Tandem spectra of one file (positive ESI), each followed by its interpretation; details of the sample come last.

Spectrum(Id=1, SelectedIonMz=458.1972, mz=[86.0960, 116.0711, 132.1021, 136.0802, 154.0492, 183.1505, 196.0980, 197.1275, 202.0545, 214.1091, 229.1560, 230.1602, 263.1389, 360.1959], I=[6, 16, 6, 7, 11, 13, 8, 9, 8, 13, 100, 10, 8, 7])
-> By mass alone: 116.0711 C5H10NO2+, 86.0960 C5H12N+. No formula scored well. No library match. Elutes at 4.0 min.

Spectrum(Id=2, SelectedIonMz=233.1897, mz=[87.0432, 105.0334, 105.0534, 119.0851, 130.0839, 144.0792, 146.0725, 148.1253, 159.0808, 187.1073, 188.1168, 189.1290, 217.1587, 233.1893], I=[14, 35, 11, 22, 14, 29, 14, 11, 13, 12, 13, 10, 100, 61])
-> Tentative composition C16H25O+. Elutes at 4.6 min.
Peaks: m/z 105.0334 C7H5O+ | m/z 119.0851 C9H11+ | m/z 189.1290 C13H17O+ | m/z 217.1587 C15H21O+ | m/z 233.1893 C16H25O+ (precursor)
Structure candidates for C16H24O [M+H]+, most likely first: CC(=O)C1(C)C(C)CC=C2C=CCC(C)(C)C21, p=0.05 | CC(=O)C1(C)C=C2C=CCC(C)(C)C2CC1C, p=0.04 | 2,4,6-tripropylbenzaldehyde, CCCc1cc(CCC)c(C=O)c(CCC)c1, p=0.03 | none of these, p=0.88

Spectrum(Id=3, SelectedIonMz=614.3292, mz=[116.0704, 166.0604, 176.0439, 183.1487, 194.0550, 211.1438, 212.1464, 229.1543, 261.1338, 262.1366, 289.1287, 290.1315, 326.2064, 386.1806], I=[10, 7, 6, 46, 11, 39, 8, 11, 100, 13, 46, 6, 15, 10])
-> Tentative composition C30H44N7O7+. Elutes at 4.5 min.
Peaks: m/z 116.0704 C5H10NO2+ | m/z 166.0604 C7H8N3O2+ | m/z 183.1487 C10H19N2O+ | m/z 194.0550 C8H8N3O3+ | m/z 211.1438 C11H19N2O2+ | m/z 229.1543 C11H21N2O3+

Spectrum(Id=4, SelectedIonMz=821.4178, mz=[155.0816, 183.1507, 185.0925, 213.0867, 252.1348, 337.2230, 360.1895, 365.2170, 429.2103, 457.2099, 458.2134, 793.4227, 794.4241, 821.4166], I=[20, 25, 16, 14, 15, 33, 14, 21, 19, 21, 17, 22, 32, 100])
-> Ion C41H57N8O10+, likely [M+H]+ of C41H56N8O10; structure open. A better scan would help confirm this. Elutes at 4.5 min.
Peaks: m/z 155.0816 C7H11N2O2+ | m/z 183.1507 C10H19N2O+ | m/z 185.0925 C8H13N2O3+ | m/z 252.1348 C12H18N3O3+ | m/z 793.4227 C40H57N8O9+ | m/z 821.4166 C41H57N8O10+ (precursor)

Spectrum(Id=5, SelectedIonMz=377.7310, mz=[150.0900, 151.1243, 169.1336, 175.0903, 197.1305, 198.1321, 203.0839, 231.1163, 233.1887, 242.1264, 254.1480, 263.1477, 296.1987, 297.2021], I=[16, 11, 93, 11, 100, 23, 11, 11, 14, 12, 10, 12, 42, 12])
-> By mass alone: 151.1243 C9H15N2+. No formula scored well. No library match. Elutes at 4.0 min.

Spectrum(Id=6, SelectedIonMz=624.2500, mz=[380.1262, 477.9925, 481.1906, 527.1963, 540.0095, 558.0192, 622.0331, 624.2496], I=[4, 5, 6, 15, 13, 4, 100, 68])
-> Ion C29H39N5NaO7S+, likely [M+Na]+ of C29H39N5O7S; structure open. Much of the strong signal is not assigned to this ion. Elutes at 4.0 min.

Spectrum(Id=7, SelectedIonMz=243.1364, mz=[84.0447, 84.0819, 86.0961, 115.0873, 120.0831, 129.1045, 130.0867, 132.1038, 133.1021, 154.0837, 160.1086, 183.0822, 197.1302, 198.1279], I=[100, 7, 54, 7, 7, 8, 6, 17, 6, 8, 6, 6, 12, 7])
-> Tentative composition C11H19N2O4+. Class: Carboxylic acids and derivatives. A better scan would help confirm this. Elutes at 3.0 min.
Peaks: m/z 84.0447 C4H6NO+ | m/z 84.0819 C5H10N+ | m/z 86.0961 C5H12N+ | m/z 115.0873 C5H11N2O+ | m/z 130.0867 C6H12NO2+ | m/z 133.1021 C10H13+ | m/z 197.1302 C10H17N2O2+

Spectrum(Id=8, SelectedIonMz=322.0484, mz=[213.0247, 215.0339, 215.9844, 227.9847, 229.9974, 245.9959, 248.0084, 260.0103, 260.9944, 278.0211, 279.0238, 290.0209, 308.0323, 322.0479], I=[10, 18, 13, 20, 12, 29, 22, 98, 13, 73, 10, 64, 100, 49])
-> Mass differences fit CH4O to 290.0209. Ranked ion formulas (unconfirmed): C14H13NO6P+, score 0.25. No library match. Elutes at 5.4 min.

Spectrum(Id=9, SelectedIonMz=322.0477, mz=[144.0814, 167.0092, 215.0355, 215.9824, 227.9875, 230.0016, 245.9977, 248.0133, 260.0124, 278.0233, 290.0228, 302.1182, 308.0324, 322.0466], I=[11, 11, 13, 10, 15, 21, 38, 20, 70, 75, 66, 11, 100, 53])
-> Mass differences fit CH4O to 290.0228. Ranked ion formulas (unconfirmed): C13H12N3O5S+, score 0.19. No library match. Elutes at 4.2 min.

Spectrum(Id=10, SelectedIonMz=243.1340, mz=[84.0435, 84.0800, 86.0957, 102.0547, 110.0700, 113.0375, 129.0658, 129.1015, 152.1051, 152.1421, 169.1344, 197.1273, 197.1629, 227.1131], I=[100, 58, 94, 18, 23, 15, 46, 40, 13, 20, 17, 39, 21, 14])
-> Ion C11H19N2O4+, likely [M+H]+ of C11H18N2O4; structure open. Elutes at 2.6 min.
Peaks: m/z 84.0435 C4H6NO+ | m/z 84.0800 C5H10N+ | m/z 86.0957 C5H12N+ | m/z 102.0547 C4H8NO2+ | m/z 113.0375 C9H5+ | m/z 129.0658 C5H9N2O2+ | m/z 129.1015 C6H13N2O+ | m/z 152.1051 C9H14NO+ | m/z 152.1421 C10H18N+ | m/z 169.1344 C9H17N2O+ | m/z 197.1273 C10H17N2O2+
Structure candidates for C11H18N2O4 [M+H]+, most likely first: 3-(5-butan-2-yl-3,6-dioxopiperazin-2-yl)propanoic acid, CCC(C)C1NC(=O)C(CCC(=O)O)NC1=O, p=0.09 | CC(C)CC1NC(=O)C(CCC(=O)O)NC1=O, p=0.08 | none of these, p=0.83

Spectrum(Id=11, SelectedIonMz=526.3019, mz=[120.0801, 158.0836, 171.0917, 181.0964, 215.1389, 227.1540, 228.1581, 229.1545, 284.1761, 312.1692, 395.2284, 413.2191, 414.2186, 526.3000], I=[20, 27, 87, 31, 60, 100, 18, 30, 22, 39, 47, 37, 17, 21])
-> No formula scored well. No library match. Elutes at 4.2 min.

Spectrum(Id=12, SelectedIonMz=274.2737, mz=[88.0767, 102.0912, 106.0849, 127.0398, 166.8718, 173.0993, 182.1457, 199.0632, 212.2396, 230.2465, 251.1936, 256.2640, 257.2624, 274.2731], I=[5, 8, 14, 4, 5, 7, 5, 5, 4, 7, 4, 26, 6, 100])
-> Tentative composition C16H36NO2+. Elutes at 5.3 min.

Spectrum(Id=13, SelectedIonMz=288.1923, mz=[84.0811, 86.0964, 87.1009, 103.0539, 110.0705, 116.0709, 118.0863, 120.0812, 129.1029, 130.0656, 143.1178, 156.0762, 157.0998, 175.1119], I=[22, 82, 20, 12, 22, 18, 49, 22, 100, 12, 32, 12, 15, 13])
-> Ion C13H26N3O4+, likely [M+H]+ of C13H25N3O4; structure open. Elutes at 2.8 min.
Peaks: m/z 84.0811 C5H10N+ | m/z 86.0964 C5H12N+ | m/z 103.0539 C8H7+ | m/z 110.0705 C5H8N3+ | m/z 116.0709 C5H10NO2+ | m/z 118.0863 C5H12NO2+ | m/z 120.0812 C8H10N+ | m/z 129.1029 C6H13N2O+ | m/z 130.0656 C9H8N+ | m/z 143.1178 C7H15N2O+ | m/z 156.0762 C6H10N3O2+ | m/z 157.0998 C12H13+ | m/z 175.1119 C12H15O+
Structure candidates for C13H25N3O4 [M+H]+, most likely first: Ile-Gly-Val, CCC(C)C(N)C(=O)NCC(=O)NC(C(=O)O)C(C)C, p=0.12 | Leu-Gly-Val, CC(C)CC(N)C(=O)NCC(=O)NC(C(=O)O)C(C)C, p=0.11 | none of these, p=0.77

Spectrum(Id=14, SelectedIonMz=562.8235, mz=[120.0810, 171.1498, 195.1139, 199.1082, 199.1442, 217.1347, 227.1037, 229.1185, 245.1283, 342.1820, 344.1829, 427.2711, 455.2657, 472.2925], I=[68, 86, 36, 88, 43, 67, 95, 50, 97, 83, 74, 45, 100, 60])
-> No formula scored well. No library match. Elutes at 4.1 min.

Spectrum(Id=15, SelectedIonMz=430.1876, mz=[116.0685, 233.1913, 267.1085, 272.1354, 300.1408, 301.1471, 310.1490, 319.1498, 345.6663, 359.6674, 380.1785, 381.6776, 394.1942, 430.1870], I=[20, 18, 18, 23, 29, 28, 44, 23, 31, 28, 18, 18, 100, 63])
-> Mass differences fit C5H7NO3 to 301.1471. No formula scored well. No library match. Elutes at 4.5 min.

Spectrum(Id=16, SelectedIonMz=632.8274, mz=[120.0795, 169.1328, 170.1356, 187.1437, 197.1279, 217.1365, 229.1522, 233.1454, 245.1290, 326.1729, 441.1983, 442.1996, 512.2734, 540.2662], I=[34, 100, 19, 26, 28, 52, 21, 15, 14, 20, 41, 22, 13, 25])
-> No formula scored well. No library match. Elutes at 4.3 min.

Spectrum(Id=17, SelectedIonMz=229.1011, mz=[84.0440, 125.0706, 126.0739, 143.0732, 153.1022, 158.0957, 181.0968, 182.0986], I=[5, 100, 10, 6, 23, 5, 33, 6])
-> Tentatively cyclo(methionylpropyl), CSCCC1NC(=O)C2CCCN2C1=O or a related isomer (C10H16N2O2S, [M+H]+). Elutes at 2.6 min.
Peaks: m/z 84.0440 C4H6NO+ | m/z 125.0706 C6H9N2O+ | m/z 153.1022 C8H13N2O+ | m/z 181.0968 C9H13N2O2+
Structure candidates for C10H16N2O2S [M+H]+, most likely first: cyclo(methionylpropyl), CSCCC1NC(=O)C2CCCN2C1=O, p=0.55 | none of these, p=0.45

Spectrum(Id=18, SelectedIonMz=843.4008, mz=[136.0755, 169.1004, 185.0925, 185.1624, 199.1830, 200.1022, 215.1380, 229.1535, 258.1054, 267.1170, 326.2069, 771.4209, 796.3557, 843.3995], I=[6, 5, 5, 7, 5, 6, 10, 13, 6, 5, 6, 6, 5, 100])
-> Tentative composition C41H56N8NaO10+. This ion alone may not settle the call. Elutes at 4.4 min.
Peaks: m/z 136.0755 C8H10NO+ | m/z 843.3995 C41H56N8NaO10+ (precursor)

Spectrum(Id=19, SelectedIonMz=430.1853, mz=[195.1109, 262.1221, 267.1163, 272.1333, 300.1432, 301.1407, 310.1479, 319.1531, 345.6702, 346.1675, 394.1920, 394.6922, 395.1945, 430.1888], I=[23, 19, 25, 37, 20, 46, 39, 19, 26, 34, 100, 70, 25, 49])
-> Mass differences fit C5H7NO3 to 301.1407. No formula scored well. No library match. Elutes at 4.6 min.

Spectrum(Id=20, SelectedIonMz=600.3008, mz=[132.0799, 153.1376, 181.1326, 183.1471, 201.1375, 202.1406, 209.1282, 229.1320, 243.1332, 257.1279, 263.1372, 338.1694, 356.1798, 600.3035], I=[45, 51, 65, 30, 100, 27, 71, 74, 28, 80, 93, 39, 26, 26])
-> No formula scored well. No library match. Elutes at 3.6 min.

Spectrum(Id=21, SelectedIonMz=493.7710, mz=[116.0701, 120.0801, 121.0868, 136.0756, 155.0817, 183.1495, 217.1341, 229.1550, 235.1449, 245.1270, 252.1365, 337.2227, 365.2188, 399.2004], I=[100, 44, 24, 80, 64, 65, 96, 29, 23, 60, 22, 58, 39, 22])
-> By mass alone: 116.0701 C5H10NO2+. No formula scored well. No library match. Elutes at 4.2 min.

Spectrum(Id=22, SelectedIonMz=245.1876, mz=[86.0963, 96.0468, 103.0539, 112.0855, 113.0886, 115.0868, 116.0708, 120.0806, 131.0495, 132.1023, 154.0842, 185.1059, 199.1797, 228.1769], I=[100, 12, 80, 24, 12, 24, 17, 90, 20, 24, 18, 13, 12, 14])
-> Ion C12H25N2O3+, likely [M+H]+ of C12H24N2O3; structure open. A better scan would help confirm this. Elutes at 2.9 min.
Peaks: m/z 86.0963 C5H12N+ | m/z 103.0539 C8H7+ | m/z 115.0868 C5H11N2O+ | m/z 116.0708 C5H10NO2+ | m/z 120.0806 C8H10N+ | m/z 131.0495 C9H7O+ | m/z 132.1023 C6H14NO2+ | m/z 199.1797 C11H23N2O+
Structure candidates for C12H24N2O3 [M+H]+, most likely first: Leucylleucine, CC(C)CC(N)C(=O)NC(CC(C)C)C(=O)O, p=0.15 | H-Leu-Ile-OH, CCC(C)C(NC(=O)C(N)CC(C)C)C(=O)O, p=0.03 | none of these, p=0.82

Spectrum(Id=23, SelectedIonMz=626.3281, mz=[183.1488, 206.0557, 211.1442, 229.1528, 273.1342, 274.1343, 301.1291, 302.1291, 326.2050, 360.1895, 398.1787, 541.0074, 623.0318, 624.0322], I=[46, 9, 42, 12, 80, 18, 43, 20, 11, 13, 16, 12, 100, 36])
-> Ion C31H44N7O7+, likely [M+H]+ of C31H43N7O7; structure open. Elutes at 4.7 min.
Peaks: m/z 183.1488 C10H19N2O+ | m/z 206.0557 C9H8N3O3+ | m/z 211.1442 C11H19N2O2+ | m/z 229.1528 C11H21N2O3+ | m/z 302.1291 C19H16N3O+

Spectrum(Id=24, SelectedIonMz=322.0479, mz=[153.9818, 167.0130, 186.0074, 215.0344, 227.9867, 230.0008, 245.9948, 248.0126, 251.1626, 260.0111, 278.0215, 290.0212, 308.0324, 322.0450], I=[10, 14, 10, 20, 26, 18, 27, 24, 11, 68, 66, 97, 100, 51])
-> Mass differences fit CH4O to 290.0212. Ranked ion formulas (unconfirmed): C13H12N3O5S+, score 0.41. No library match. Elutes at 4.3 min.

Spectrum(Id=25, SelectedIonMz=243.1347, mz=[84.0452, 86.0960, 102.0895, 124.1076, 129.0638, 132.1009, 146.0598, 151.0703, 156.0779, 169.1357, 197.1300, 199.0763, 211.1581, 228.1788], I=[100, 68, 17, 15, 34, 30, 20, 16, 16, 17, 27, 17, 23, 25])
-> Tentative composition C11H19N2O4+. Class: Carboxylic acids and derivatives. Elutes at 2.8 min.
Peaks: m/z 84.0452 C4H6NO+ | m/z 86.0960 C5H12N+ | m/z 102.0895 C5H12NO+ | m/z 129.0638 C5H9N2O2+ | m/z 132.1009 C6H14NO2+ | m/z 146.0598 C9H8NO+ | m/z 151.0703 C4H11N2O4+ | m/z 197.1300 C10H17N2O2+
Structure candidates for C11H18N2O4 [M+H]+, most likely first: Pyroglutamylleucine, CC(C)CC(NC(=O)C1CCC(=O)N1)C(=O)O, p=0.14 | none of these, p=0.86

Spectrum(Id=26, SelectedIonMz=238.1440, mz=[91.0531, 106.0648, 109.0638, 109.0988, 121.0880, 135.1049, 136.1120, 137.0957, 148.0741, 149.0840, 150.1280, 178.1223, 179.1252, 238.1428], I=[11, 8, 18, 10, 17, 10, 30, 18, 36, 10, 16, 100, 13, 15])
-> Ion C13H20NO3+, likely [M+H]+ of C13H19NO3; structure open. A better scan would help confirm this. Elutes at 5.1 min.
Peaks: m/z 91.0531 C7H7+ | m/z 106.0648 C7H8N+ | m/z 109.0638 C7H9O+ | m/z 136.1120 C9H14N+ | m/z 137.0957 C9H13O+ | m/z 148.0741 C9H10NO+ | m/z 150.1280 C10H16N+ | m/z 178.1223 C11H16NO+ | m/z 238.1428 C13H20NO3+ (precursor)

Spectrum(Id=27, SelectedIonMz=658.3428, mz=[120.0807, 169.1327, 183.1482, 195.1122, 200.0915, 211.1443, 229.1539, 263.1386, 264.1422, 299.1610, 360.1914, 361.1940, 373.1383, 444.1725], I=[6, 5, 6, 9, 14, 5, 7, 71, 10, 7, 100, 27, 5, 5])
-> Ion C33H48N5O9+, likely [M+H]+ of C33H47N5O9; structure open. Elutes at 4.3 min.
Peaks: m/z 120.0807 C8H10N+ | m/z 169.1327 C9H17N2O+ | m/z 183.1482 C10H19N2O+ | m/z 195.1122 C10H15N2O2+ | m/z 211.1443 C11H19N2O2+ | m/z 229.1539 C11H21N2O3+ | m/z 263.1386 C14H19N2O3+

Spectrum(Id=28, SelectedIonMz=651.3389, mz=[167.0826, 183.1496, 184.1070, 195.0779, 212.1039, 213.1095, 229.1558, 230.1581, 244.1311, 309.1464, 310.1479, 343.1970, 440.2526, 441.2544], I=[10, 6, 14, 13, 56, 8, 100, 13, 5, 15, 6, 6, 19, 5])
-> Tentative composition C30H47N6O10+. A better scan would help confirm this. Elutes at 4.1 min.
Peaks: m/z 167.0826 C8H11N2O2+ | m/z 183.1496 C10H19N2O+ | m/z 184.1070 C8H14N3O2+ | m/z 212.1039 C9H14N3O3+

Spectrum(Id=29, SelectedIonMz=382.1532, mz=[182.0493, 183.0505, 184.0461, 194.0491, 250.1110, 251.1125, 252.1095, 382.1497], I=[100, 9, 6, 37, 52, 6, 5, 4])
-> Tentative composition C16H24N5O4S+. Elutes at 4.7 min.
Peaks: m/z 184.0461 C5H6N5O3+ | m/z 382.1497 C16H24N5O4S+ (precursor)
Structure candidates for C16H23N5O4S [M+H]+, most likely first: CSc1nc(NCC=C(C)C)c2ncn(C3OC(CO)C(O)C3O)c2n1, p=0.23 | C=C(C)CCNc1nc(SC)nc2c1ncn2C1OC(CO)C(O)C1O, p=0.14 | CSc1nc(NC=CC(C)C)c2ncn(C3OC(CO)C(O)C3O)c2n1, p=0.03 | none of these, p=0.60

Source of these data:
Source given for the study: environmental samples
Instrument: maXis
Preparation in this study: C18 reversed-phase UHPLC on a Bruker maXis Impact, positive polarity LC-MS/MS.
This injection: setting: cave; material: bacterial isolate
Title: Cave Bacteria Metabolic Profiling
Keywords: Cave Bacteria
